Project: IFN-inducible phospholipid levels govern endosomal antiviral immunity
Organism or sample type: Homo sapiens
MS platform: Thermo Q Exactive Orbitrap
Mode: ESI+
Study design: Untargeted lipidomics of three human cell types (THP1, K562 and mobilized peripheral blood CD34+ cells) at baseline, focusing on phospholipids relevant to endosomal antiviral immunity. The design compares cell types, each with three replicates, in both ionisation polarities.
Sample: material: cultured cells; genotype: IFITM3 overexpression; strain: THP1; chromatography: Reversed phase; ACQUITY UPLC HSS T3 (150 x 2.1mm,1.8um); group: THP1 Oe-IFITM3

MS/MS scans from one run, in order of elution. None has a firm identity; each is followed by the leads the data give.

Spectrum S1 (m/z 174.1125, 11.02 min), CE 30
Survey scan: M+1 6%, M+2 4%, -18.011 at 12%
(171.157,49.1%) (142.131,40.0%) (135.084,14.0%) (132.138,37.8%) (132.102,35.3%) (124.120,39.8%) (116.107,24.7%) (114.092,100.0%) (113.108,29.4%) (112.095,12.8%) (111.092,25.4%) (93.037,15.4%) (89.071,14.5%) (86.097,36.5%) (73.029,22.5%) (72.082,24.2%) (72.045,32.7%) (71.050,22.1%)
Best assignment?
Likely formula C8H15NO3 ([M+H]+, ion C8H16NO3+). Estimated probability 0.79.
Peaks: 71.050 C4H7O+; 72.045 C3H6NO+; 72.082 C4H10N+; 73.029 C3H5O2+; 86.097 C5H12N+; 114.092 C6H12NO+; 116.107 C6H14NO+; 132.102 C6H14NO2+

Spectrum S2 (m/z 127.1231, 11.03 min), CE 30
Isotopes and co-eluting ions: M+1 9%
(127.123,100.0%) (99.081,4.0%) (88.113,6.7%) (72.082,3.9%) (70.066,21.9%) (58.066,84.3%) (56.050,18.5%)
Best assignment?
Likely formula C7H14N2 ([M+H]+, ion C7H15N2+). Estimated probability 0.71.
Peaks: 56.050 C3H6N+; 58.066 C3H8N+; 70.066 C4H8N+; 72.082 C4H10N+; 88.113 C5H14N+; 127.123 C7H15N2+ (precursor)

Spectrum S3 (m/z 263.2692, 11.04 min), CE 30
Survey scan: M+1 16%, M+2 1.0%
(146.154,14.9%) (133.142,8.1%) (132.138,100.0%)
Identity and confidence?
Likely formula C7H17NO ([2M+H]+, ion C14H35N2O2+). Likely class: Organonitrogen compounds. Another ion of the same compound would help confirm this. Estimated probability 0.71.
Peaks: 132.138 C7H18NO+; 146.154 C8H20NO+

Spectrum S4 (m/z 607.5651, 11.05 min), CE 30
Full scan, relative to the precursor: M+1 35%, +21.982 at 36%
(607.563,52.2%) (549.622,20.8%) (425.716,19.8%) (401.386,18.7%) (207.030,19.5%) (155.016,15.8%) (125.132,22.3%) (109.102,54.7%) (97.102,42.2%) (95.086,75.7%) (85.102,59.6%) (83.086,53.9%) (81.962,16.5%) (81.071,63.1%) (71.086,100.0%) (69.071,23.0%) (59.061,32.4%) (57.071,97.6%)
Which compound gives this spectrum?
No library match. No formula scored well. Low-mass fragments fit 125.132 C9H17+, 109.102 C8H13+, 97.102 C7H13+, 95.086 C7H11+, 85.102 C6H13+, 83.086 C6H11+, 81.071 C6H9+, 71.086 C5H11+, 69.071 C5H9+.

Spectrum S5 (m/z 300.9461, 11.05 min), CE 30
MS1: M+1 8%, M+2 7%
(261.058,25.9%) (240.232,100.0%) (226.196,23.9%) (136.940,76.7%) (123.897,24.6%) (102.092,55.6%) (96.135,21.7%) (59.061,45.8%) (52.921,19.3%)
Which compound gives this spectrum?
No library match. No formula scored well. Low-mass fragments fit 59.061 C2H7N2+.

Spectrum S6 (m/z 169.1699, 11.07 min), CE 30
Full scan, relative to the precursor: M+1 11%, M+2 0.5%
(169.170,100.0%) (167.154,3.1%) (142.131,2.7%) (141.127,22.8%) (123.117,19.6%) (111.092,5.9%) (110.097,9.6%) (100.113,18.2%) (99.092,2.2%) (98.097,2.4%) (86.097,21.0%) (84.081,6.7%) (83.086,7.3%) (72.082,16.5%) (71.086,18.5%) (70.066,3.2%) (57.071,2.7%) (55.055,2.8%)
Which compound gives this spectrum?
Tentative composition C10H21N2+. Estimated probability 0.56.
Peaks: 55.055 C4H7+; 57.071 C4H9+; 70.066 C4H8N+; 71.086 C5H11+; 72.082 C4H10N+; 83.086 C6H11+; 84.081 C5H10N+; 86.097 C5H12N+; 98.097 C6H12N+; 99.092 C5H11N2+; 100.113 C6H14N+; 110.097 C7H12N+; 111.092 C6H11N2+; 123.117 C9H15+; 169.170 C10H21N2+ (precursor)

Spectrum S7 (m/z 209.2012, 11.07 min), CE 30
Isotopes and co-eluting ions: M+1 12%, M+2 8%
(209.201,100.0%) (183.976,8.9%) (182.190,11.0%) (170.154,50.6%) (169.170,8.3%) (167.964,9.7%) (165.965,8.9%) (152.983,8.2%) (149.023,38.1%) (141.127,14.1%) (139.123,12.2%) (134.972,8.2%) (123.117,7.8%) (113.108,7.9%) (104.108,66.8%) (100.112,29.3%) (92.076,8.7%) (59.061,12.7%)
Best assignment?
Tentative composition C13H25N2+. This spectrum alone may not be enough to confirm it. Much of the strong signal is not assigned to this ion.

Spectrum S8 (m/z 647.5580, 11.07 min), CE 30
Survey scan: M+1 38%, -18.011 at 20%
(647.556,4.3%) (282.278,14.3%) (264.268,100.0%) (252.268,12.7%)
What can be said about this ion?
The ion is C39H76NaO5+. Another ion of the same compound would help confirm this. Much of the strong signal is not assigned to this ion.

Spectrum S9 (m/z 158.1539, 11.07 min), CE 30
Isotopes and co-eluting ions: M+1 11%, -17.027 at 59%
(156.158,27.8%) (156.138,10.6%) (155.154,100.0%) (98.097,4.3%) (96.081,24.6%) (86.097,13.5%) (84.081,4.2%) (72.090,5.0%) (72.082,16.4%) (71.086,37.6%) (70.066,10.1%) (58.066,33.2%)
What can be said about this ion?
Likely formula C9H19NO ([M+H]+, ion C9H20NO+).

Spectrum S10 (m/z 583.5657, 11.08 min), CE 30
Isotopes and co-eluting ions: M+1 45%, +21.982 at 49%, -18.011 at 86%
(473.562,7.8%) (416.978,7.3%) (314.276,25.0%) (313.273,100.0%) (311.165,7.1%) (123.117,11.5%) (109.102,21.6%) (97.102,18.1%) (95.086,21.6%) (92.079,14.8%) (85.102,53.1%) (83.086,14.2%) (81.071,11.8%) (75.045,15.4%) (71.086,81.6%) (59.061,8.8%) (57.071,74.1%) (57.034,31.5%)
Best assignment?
The ion is C37H75O4+. Likely class: Glycerolipids. Estimated probability 1.00.
Peaks: 57.034 C3H5O+; 57.071 C4H9+; 71.086 C5H11+; 75.045 C3H7O2+; 81.071 C6H9+; 83.086 C6H11+; 85.102 C6H13+; 95.086 C7H11+; 97.102 C7H13+; 109.102 C8H13+; 123.117 C9H15+

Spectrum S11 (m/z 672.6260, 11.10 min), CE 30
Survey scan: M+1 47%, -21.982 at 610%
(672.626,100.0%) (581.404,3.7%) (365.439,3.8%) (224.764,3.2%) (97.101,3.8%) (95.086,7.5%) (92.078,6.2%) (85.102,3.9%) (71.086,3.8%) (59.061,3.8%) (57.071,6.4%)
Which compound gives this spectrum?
Probably Cer 42:1;O2, C42H83NO3, as [M+Na]+. Another ion of the same compound would help confirm this. Estimated probability 0.86.
Peaks: 57.071 C4H9+; 71.086 C5H11+; 85.102 C6H13+; 95.086 C7H11+; 97.101 C7H13+; 672.626 C42H83NNaO3+ (precursor)

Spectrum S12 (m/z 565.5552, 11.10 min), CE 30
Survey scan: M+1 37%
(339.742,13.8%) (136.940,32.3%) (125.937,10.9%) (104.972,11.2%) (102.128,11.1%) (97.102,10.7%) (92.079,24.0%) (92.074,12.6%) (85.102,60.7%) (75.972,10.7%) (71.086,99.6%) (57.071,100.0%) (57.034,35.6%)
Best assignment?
Tentative composition C37H73O3+.
Peaks: 57.034 C3H5O+; 57.071 C4H9+; 71.086 C5H11+; 85.102 C6H13+; 97.102 C7H13+

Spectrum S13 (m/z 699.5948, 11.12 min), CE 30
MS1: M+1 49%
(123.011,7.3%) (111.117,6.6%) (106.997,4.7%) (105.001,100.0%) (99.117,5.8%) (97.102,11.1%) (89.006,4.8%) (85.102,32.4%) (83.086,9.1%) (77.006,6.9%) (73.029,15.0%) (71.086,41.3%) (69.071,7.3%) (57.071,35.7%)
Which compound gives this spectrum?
Tentative composition C42H83O5S+. Estimated probability 0.72.
Peaks: 57.071 C4H9+; 69.071 C5H9+; 71.086 C5H11+; 73.029 C3H5O2+; 77.006 C2H5OS+; 83.086 C6H11+; 85.102 C6H13+; 89.006 C3H5OS+; 97.102 C7H13+; 99.117 C7H15+; 105.001 C3H5O2S+; 111.117 C8H15+; 123.011 C3H7O3S+

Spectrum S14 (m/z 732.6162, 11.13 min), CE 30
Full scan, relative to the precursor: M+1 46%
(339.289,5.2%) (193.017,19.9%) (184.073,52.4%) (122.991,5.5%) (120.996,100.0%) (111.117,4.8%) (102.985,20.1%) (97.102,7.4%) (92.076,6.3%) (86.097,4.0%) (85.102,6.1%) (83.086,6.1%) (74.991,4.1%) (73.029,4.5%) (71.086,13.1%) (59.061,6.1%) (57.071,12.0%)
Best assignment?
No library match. No formula scored well. Low-mass fragments fit 97.102 C7H13+, 85.102 C6H13+, 83.086 C6H11+, 71.086 C5H11+.

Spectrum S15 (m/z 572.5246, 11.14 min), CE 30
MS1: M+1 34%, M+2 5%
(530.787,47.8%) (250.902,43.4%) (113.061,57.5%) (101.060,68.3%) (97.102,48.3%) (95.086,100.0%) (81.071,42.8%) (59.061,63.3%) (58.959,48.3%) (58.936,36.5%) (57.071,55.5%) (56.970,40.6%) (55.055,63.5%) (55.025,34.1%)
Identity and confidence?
Tentative composition C34H70NO5+. Estimated probability 0.76.
Peaks: 55.055 C4H7+; 57.071 C4H9+; 81.071 C6H9+; 95.086 C7H11+; 97.102 C7H13+; 101.060 C5H9O2+; 113.061 C6H9O2+

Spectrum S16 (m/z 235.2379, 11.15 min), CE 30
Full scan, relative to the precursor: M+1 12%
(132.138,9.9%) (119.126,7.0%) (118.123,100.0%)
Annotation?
Tentative composition C12H31N2O2+. This spectrum alone may not be enough to confirm it. Estimated probability 0.67.
Peaks: 118.123 C6H16NO+; 132.138 C7H18NO+

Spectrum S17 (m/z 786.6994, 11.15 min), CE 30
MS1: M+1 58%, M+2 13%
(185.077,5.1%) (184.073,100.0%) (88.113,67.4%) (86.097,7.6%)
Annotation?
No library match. No formula scored well. Low-mass fragments fit 88.113 C5H14N+, 86.097 C5H12N+.

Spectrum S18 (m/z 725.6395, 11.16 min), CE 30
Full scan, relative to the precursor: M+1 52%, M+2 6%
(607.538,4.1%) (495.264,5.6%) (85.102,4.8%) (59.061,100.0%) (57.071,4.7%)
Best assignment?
Tentative composition C43H85N2O6+. Another ion of the same compound would help confirm this. Estimated probability 0.72.
Peaks: 57.071 C4H9+; 59.061 C2H7N2+; 85.102 C6H13+

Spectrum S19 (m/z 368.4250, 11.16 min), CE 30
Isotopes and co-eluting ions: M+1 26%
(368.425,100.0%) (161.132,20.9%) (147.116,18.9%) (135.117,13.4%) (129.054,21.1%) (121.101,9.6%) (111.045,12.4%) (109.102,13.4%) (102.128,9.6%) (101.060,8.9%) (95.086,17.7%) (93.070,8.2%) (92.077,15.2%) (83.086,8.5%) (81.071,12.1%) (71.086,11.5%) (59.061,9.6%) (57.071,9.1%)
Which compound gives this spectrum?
Tentative composition C25H54N+. This spectrum alone may not be enough to confirm it.

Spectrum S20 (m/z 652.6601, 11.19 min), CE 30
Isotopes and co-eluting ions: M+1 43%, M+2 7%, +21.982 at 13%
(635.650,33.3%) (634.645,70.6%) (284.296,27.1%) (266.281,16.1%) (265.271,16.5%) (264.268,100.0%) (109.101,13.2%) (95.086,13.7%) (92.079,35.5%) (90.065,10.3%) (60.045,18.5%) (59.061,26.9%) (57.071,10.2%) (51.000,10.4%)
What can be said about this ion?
The ion is C42H86NO3+.

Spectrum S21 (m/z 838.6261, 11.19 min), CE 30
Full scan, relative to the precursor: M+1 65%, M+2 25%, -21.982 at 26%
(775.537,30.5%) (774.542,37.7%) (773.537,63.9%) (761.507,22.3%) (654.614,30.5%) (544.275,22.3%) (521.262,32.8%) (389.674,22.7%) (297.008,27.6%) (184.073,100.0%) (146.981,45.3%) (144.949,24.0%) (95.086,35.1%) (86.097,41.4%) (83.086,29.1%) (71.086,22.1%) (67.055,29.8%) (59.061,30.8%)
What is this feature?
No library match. No formula scored well. Low-mass fragments fit 95.086 C7H11+, 86.097 C5H12N+, 83.086 C6H11+, 71.086 C5H11+, 67.055 C5H7+.

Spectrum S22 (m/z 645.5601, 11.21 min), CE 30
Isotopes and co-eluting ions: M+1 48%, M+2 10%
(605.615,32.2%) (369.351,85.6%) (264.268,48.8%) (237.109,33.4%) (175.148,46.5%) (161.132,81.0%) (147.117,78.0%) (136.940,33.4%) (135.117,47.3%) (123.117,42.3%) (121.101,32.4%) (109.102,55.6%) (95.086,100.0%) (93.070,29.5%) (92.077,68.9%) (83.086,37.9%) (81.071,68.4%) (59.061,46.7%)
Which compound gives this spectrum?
Tentative composition C45H73O2+. Estimated probability 0.64.
Peaks: 81.071 C6H9+; 83.086 C6H11+; 93.070 C7H9+; 95.086 C7H11+; 109.102 C8H13+; 121.101 C9H13+; 123.117 C9H15+; 135.117 C10H15+; 147.117 C11H15+; 161.132 C12H17+; 175.148 C13H19+

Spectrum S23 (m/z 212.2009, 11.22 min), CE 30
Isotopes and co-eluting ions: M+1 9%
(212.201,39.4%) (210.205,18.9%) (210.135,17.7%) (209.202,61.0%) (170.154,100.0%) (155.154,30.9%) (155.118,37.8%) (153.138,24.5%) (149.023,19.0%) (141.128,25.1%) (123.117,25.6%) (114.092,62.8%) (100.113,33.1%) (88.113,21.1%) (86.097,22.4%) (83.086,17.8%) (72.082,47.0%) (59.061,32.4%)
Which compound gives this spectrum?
Likely formula C13H25NO ([M+H]+, ion C13H26NO+). Estimated probability 0.81.
Peaks: 72.082 C4H10N+; 83.086 C6H11+; 86.097 C5H12N+; 88.113 C5H14N+; 100.113 C6H14N+; 114.092 C6H12NO+; 123.117 C9H15+; 141.128 C9H17O+; 170.154 C10H20NO+; 212.201 C13H26NO+ (precursor)

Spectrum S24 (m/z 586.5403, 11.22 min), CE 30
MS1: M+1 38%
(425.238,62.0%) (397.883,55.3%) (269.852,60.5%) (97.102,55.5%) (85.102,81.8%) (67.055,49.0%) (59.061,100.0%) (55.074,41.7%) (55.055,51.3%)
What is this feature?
Likely formula C35H68O5 ([M+NH4]+, ion C35H72NO5+). Much of the strong signal is not assigned to this ion.

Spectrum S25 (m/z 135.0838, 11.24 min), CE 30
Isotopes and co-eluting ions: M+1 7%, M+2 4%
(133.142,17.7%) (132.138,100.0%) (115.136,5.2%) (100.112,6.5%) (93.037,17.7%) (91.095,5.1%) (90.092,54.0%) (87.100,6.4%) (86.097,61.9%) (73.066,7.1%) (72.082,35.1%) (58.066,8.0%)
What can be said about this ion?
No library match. No formula scored well. Mass differences fit C3H6 to 93.037. Low-mass fragments fit 73.066 C4H9O+, 72.082 C4H10N+.
